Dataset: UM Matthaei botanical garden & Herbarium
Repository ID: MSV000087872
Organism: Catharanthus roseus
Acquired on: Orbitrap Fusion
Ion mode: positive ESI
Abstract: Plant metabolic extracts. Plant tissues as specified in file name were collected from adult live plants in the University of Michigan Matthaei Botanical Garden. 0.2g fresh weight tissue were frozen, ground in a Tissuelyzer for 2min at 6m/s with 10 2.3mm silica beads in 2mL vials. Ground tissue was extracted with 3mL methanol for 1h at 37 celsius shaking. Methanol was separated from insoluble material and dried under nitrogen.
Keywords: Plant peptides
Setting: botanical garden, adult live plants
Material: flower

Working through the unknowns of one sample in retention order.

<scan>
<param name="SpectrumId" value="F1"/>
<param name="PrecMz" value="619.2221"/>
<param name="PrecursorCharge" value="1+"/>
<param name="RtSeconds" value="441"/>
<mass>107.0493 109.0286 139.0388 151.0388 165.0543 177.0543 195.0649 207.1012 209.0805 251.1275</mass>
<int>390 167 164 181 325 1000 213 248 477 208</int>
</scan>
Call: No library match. Candidate ion formulas, none certain: C27H39O16+ 0.86. Top candidate: [M+H]+ of C27H38O16. Under C27H39O16+: main product ions: 251.1275 C14H19O4+, 209.0805 C11H13O4+, 207.1012 C12H15O3+, 195.0649 C10H11O4+, 177.0543 C10H9O3+, 165.0543 C9H9O3+, 151.0388 C8H7O3+, 139.0388 C7H7O3+, 109.0286 C6H5O2+, 107.0493 C7H7O+.

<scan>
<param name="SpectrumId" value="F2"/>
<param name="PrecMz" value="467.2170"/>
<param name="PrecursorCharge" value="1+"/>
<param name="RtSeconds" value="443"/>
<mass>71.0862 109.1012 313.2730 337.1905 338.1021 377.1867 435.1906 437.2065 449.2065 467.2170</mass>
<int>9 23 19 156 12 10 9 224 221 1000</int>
<assignment>"" "C8H13+" "" "C21H25N2O2+" "C19H16NO5+" "C23H25N2O3+ (loss of C3H6O3)" "C25H27N2O5+ (loss of CH4O)" "C25H29N2O5+ (loss of CH2O)" "C26H29N2O5+ (loss of H2O)" "C26H31N2O6+ (precursor)"</assignment>
</scan>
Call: Ion formula probably C26H31N2O6+. (p = 0.78).
Structure candidates for C26H30N2O6 [M+H]+, most likely first: Cc1c(C(O)CN2CCN(CC(O)c3ccc4c(c3C)COC4=O)CC2)ccc2c1COC2=O 16% | not listed 84%

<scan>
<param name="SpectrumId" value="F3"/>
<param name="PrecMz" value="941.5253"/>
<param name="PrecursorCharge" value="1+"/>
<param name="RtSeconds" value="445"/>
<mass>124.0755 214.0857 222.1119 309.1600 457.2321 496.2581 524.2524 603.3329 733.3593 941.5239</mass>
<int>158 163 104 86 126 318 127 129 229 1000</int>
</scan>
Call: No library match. No confident formula.
